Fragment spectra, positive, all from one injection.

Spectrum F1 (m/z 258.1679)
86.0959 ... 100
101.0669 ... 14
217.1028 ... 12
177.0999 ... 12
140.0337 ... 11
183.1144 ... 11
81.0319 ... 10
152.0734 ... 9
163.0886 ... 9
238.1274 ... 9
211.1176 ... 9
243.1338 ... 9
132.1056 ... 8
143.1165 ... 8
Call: Best ion formula, uncertain: C13H24NO4+. This scan alone may not settle the call. It comes off at 41 s.
Peaks:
- 86.0959: C5H12N+ (loss of C8H12O4)
- 140.0337: C6H6NO3+ (loss of C7H18O)

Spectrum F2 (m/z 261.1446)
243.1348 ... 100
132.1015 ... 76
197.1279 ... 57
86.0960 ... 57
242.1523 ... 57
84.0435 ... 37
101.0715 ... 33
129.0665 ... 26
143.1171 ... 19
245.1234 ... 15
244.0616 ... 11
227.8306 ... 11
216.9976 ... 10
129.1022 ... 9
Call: C11H21N2O5+; most likely C11H20N2O5 as [M+H]+. No structure assigned. Class: Carboxylic acids and derivatives. It comes off at 38 s.
Possible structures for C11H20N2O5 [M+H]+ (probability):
- 0.16 Glu-Leu, CC(C)CC(NC(=O)C(N)CCC(=O)O)C(=O)O
- 0.14 glutamylisoleucine, CCC(C)C(NC(=O)C(N)CCC(=O)O)C(=O)O
- 0.05 gamma-Glutamylleucine, CC(C)CC(NC(=O)CCC(N)C(=O)O)C(=O)O
- 0.65 other
Peaks:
- 84.0435: C4H6NO+ (loss of C7H15NO4)
- 86.0960: C5H12N+ (loss of C6H9NO5)
- 101.0715: C4H9N2O+ (loss of C7H12O4)
- 129.1022: C6H13N2O+ (loss of C5H8O4)
- 132.1015: C6H14NO2+ (loss of C5H7NO3)
- 143.1171: C7H15N2O+ (loss of C4H6O4)
- 197.1279: C10H17N2O2+ (loss of CH2O2 + H2O)

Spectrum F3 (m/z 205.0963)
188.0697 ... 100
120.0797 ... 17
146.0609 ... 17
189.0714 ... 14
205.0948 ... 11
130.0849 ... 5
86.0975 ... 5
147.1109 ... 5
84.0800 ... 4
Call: [M+H]+ of C11H12N2O2, probably Tryptophan, NC(Cc1c[nH]c2ccccc12)C(=O)O. Class: Indoles and derivatives. This scan alone may not settle the call. It comes off at 50 s.
Possible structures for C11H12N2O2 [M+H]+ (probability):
- 0.87 Tryptophan, NC(Cc1c[nH]c2ccccc12)C(=O)O
- 0.13 other
Peaks:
- 84.0800: C5H10N+ (loss of C6H3NO2)
- 120.0797: C8H10N+ (loss of C3H3NO2)
- 188.0697: C11H10NO2+ (loss of NH3)
- 205.0948: C11H13N2O2+ precursor

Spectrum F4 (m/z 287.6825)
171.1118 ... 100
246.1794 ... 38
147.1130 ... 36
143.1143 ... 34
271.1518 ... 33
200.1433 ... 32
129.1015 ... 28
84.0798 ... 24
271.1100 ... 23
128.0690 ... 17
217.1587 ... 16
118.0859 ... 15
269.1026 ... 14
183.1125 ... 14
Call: Fragments with one fitting formula: 84.0798 C5H10N+. Often a marker: 84.0798 (lysine or pipecolate immonium); isomers are possible. Formula: undetermined. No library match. It comes off at 55 s.

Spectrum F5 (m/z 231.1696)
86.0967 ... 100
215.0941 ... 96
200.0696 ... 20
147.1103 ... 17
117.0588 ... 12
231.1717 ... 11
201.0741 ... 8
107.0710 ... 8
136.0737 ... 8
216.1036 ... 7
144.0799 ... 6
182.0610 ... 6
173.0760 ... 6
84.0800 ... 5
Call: Best ion formula, uncertain: C11H23N2O3+. It comes off at 43 s.

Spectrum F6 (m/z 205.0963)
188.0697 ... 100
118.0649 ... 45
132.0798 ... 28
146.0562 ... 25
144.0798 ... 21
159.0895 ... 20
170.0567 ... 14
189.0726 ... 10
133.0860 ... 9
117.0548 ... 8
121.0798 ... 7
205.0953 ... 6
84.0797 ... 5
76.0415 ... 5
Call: [M+H]+ of C11H12N2O2, probably Tryptophan, NC(Cc1c[nH]c2ccccc12)C(=O)O. Class: Indoles and derivatives. It comes off at 51 s.
Possible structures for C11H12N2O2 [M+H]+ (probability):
- 0.89 Tryptophan, NC(Cc1c[nH]c2ccccc12)C(=O)O
- 0.11 other
Peaks:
- 84.0797: C5H10N+ (loss of C6H3NO2)
- 118.0649: C8H8N+ (piece *c1c[nH]c2ccccc12)
- 132.0798: C9H10N+ (piece *Cc1c[nH]c2ccccc12)
- 144.0798: C10H10N+ (loss of CH3NO2)
- 188.0697: C11H10NO2+ (loss of NH3)
- 205.0953: C11H13N2O2+ precursor

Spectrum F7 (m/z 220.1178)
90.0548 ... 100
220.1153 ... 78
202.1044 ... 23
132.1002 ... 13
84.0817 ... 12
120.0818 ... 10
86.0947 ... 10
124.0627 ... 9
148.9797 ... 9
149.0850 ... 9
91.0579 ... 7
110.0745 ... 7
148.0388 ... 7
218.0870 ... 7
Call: Fragments with one fitting formula: 90.0548 C3H8NO2+. Tentative formulas, best first: C9H18NO5+ 0.16. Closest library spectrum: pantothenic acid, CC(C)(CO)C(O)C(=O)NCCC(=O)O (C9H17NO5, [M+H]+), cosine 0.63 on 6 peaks; too weak to name it. It comes off at 37 s.

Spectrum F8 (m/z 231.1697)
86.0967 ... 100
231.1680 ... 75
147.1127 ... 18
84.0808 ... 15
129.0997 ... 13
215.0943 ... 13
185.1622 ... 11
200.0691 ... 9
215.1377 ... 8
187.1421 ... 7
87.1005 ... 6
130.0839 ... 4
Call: C11H23N2O3+; most likely C11H22N2O3 as [M+H]+. No structure assigned. Class: Carboxylic acids and derivatives. This scan alone may not settle the call. It comes off at 41 s.
Peaks:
- 84.0808: C5H10N+ (loss of C6H13NO3)
- 86.0967: C5H12N+ (loss of C6H11NO3)
- 147.1127: C6H15N2O2+ (loss of C5H8O)
- 187.1421: C9H19N2O2+ (loss of C2H4O)
- 215.1377: C10H19N2O3+ (loss of CH4)
- 231.1680: C11H23N2O3+ precursor

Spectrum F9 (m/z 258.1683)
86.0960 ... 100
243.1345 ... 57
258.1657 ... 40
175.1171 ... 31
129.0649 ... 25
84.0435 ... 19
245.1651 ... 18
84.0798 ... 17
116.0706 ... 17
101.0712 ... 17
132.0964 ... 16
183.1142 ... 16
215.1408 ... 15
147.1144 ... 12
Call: Best ion formula, uncertain: C13H24NO4+. This scan alone may not settle the call. It comes off at 43 s.

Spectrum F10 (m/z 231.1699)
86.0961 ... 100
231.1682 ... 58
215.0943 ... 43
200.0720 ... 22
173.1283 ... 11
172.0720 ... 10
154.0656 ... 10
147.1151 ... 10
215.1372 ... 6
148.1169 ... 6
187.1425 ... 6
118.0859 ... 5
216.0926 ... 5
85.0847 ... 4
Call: C11H23N2O3+; most likely C11H22N2O3 as [M+H]+. No structure assigned. Class: Carboxylic acids and derivatives. It comes off at 44 s.
Peaks:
- 86.0961: C5H12N+ (loss of C6H11NO3)
- 118.0859: C5H12NO2+ (loss of C6H11NO)
- 173.1283: C8H17N2O2+ (loss of C3H6O)
- 187.1425: C9H19N2O2+ (loss of C2H4O)
- 215.1372: C10H19N2O3+ (loss of CH4)
- 231.1682: C11H23N2O3+ precursor

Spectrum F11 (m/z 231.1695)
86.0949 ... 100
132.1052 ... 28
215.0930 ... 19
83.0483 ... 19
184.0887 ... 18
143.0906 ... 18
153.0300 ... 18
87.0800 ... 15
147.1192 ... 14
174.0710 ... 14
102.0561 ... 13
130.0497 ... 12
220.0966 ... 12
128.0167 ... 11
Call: Best ion formula, uncertain: C11H23N2O3+. Much of the strong signal is not assigned to this ion. It comes off at 48 s.

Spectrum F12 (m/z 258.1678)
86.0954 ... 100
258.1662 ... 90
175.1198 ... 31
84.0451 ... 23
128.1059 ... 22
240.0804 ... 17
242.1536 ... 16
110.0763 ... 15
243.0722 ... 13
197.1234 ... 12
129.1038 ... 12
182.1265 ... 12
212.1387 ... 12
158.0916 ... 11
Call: Fragments with one fitting formula: 86.0954 C5H12N+. Often a marker: 86.0954 (leucine or isoleucine immonium); isomers are possible. Formula: undetermined. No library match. It comes off at 46 s.

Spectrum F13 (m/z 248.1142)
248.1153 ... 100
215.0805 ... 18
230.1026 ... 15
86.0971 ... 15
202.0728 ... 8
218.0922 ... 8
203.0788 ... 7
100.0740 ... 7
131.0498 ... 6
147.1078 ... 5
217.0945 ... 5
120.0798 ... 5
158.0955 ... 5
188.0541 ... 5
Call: Mass differences fit H2O to 230.1026, C2H6O to 202.0728. Fragments with one fitting formula: 158.0955 C11H12N+, 120.0798 C8H10N+, 86.0971 C5H12N+. Often a marker: 120.0798 (phenylalanine immonium), 86.0971 (leucine or isoleucine immonium); isomers are possible. Formula: undetermined. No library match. It comes off at 56 s.

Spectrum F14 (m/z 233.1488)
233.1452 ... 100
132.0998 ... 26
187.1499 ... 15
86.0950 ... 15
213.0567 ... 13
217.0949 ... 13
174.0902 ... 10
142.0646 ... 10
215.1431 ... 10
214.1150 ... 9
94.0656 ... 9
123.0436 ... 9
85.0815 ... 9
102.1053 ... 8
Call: Fragments with one fitting formula: 86.0950 C5H12N+. Often a marker: 86.0950 (leucine or isoleucine immonium); isomers are possible. Formula: undetermined. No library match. It comes off at 38 s.

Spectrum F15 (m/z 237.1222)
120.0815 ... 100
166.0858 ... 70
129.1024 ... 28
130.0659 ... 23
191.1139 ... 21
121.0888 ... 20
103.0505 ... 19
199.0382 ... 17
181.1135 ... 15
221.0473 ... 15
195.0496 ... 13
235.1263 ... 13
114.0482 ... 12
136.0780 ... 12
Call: C12H17N2O3+; most likely C12H16N2O3 as [M+H]+. No structure assigned. It comes off at 53 s.

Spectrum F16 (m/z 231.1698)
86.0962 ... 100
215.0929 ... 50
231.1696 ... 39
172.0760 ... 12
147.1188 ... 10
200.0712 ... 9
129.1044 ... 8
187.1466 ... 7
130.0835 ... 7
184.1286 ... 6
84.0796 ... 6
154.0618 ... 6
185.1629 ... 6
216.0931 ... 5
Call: C11H23N2O3+; most likely C11H22N2O3 as [M+H]+. No structure assigned. Class: Carboxylic acids and derivatives. It comes off at 45 s.
Peaks:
- 84.0796: C5H10N+ (loss of C6H13NO3)
- 86.0962: C5H12N+ (loss of C6H11NO3)
- 185.1629: C10H21N2O+ (loss of CH2O2)
- 231.1696: C11H23N2O3+ precursor

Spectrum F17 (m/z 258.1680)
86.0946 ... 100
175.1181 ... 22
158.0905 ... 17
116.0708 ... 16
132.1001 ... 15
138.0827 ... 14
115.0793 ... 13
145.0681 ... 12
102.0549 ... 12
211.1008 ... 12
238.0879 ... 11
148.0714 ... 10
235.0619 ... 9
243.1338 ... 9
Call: Best ion formula, uncertain: C13H24NO4+. This scan alone may not settle the call. Much of the strong signal is not assigned to this ion. It comes off at 42 s.

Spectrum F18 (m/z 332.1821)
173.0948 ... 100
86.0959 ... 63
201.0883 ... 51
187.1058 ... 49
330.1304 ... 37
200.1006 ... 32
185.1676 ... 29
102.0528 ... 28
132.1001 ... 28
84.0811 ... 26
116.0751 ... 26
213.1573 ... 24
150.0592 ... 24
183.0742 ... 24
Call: Best ion formula, uncertain: C14H26N3O6+. This scan alone may not settle the call. It comes off at 58 s.
Possible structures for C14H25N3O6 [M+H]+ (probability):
- 0.10 Ala-Glu-Ile, CCC(C)C(NC(=O)C(CCC(=O)O)NC(=O)C(C)N)C(=O)O
- 0.09 Glu-Ala-Leu, CC(C)CC(NC(=O)C(C)NC(=O)C(N)CCC(=O)O)C(=O)O
- 0.05 Glu-Ala-Ile, CCC(C)C(NC(=O)C(C)NC(=O)C(N)CCC(=O)O)C(=O)O
- 0.05 Ile-Glu-Ala, CCC(C)C(N)C(=O)NC(CCC(=O)O)C(=O)NC(C)C(=O)O
- 0.71 other
Peaks:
- 84.0811: C5H10N+
- 86.0959: C5H12N+
- 173.0948: C12H13O+ (loss of C2H13N3O5)
- 187.1058: C8H15N2O3+ (loss of C6H11NO3)
- 201.0883: C11H11N3O+•

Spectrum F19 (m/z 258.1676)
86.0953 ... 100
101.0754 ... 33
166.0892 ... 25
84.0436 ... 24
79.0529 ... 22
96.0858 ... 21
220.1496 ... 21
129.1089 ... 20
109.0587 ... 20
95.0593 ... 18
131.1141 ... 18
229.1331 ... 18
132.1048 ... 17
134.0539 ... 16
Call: Best ion formula, uncertain: C13H24NO4+. This scan alone may not settle the call. Much of the strong signal is not assigned to this ion. It comes off at 45 s.

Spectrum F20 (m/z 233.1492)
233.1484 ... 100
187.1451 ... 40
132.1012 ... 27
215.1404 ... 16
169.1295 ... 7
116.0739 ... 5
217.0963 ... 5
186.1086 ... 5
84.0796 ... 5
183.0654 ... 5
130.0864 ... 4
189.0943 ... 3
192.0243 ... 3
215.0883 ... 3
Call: C10H21N2O4+; most likely C10H20N2O4 as [M+H]+. No structure assigned. It comes off at 35 s.

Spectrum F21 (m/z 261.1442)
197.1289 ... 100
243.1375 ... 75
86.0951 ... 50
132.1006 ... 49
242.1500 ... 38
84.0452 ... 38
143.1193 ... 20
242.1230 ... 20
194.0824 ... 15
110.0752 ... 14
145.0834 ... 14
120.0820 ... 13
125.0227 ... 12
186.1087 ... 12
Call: C11H21N2O5+; most likely C11H20N2O5 as [M+H]+. No structure assigned. It comes off at 36 s.

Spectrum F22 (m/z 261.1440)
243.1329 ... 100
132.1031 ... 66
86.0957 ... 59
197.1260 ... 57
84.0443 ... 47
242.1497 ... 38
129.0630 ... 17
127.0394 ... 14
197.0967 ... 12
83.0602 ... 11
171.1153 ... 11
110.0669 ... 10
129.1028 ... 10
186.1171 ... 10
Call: C11H21N2O5+; most likely C11H20N2O5 as [M+H]+. No structure assigned. Class: Carboxylic acids and derivatives. This scan alone may not settle the call. It comes off at 37 s.
Possible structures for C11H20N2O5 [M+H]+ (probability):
- 0.27 gamma-Glutamylleucine, CC(C)CC(NC(=O)CCC(N)C(=O)O)C(=O)O
- 0.07 Glu-Leu, CC(C)CC(NC(=O)C(N)CCC(=O)O)C(=O)O
- 0.05 gamma-Glu-Ile, CCC(C)C(NC(=O)CCC(N)C(=O)O)C(=O)O
- 0.61 other
Peaks:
- 83.0602: C4H7N2+ (loss of C7H14O5)
- 84.0443: C4H6NO+ (loss of C7H15NO4)
- 86.0957: C5H12N+ (loss of C6H9NO5)
- 127.0394: C6H7O3+ (loss of C5H14N2O2)
- 243.1329: C11H19N2O4+ (loss of H2O)

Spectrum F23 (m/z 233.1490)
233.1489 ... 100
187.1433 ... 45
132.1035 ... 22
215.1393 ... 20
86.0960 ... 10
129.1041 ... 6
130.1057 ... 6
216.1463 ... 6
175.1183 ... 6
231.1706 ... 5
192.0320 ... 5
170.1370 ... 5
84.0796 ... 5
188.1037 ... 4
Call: C10H21N2O4+; most likely C10H20N2O4 as [M+H]+. No structure assigned. Class: Carboxylic acids and derivatives. It comes off at 37 s.
Peaks:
- 84.0796: C5H10N+ (loss of C5H11NO4)
- 86.0960: C5H12N+ (loss of C5H9NO4)
- 187.1433: C9H19N2O2+ (loss of CH2O2)
- 215.1393: C10H19N2O3+ (loss of H2O)
- 233.1489: C10H21N2O4+ precursor

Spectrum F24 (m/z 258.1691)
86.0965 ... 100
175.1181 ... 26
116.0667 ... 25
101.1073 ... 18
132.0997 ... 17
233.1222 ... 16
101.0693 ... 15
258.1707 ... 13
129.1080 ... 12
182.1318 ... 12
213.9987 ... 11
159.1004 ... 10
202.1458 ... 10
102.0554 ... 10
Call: Composition C13H24NO4+; not identified further. It comes off at 44 s.

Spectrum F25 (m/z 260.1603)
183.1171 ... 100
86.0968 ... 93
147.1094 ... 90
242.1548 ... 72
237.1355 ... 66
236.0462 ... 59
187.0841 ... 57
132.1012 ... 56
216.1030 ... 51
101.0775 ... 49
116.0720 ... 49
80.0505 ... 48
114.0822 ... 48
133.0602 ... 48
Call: Best ion formula, uncertain: C11H22N3O4+. This scan alone may not settle the call. It comes off at 49 s.

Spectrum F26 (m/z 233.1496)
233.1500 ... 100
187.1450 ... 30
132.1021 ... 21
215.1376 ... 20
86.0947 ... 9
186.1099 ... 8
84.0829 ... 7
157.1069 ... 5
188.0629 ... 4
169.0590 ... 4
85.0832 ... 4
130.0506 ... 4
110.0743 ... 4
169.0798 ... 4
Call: C10H21N2O4+; most likely C10H20N2O4 as [M+H]+. No structure assigned. It comes off at 39 s.

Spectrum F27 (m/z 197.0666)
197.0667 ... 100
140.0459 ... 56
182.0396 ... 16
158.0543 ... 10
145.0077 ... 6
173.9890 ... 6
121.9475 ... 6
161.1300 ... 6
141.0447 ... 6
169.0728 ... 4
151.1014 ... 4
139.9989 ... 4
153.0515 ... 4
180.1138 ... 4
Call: Composition C7H9N4O3+; not identified further. It comes off at 46 s.

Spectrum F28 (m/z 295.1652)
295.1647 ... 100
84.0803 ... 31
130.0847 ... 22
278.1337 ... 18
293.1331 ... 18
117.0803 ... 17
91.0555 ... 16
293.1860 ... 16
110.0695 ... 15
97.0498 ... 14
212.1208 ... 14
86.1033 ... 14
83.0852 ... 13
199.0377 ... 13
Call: Best ion formula, uncertain: C15H23N2O4+. This scan alone may not settle the call. It comes off at 45 s.

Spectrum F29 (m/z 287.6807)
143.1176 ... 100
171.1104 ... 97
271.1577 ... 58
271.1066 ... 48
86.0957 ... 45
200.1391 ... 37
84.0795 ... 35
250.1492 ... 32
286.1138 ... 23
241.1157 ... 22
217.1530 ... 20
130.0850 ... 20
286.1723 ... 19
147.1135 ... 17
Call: Fragments with one fitting formula: 86.0957 C5H12N+, 84.0795 C5H10N+. Often a marker: 86.0957 (leucine or isoleucine immonium), 84.0795 (lysine or pipecolate immonium); isomers are possible. Formula: undetermined. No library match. It comes off at 56 s.

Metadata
Sample origin: Homo sapiens
Mass spectrometer: maXis
Method: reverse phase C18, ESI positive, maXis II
Extract: methanol-water (1:1)
Clinical group: healthy
Material: feces
Project: twin study
Keywords: fecal, NAFLD, twins
Accession: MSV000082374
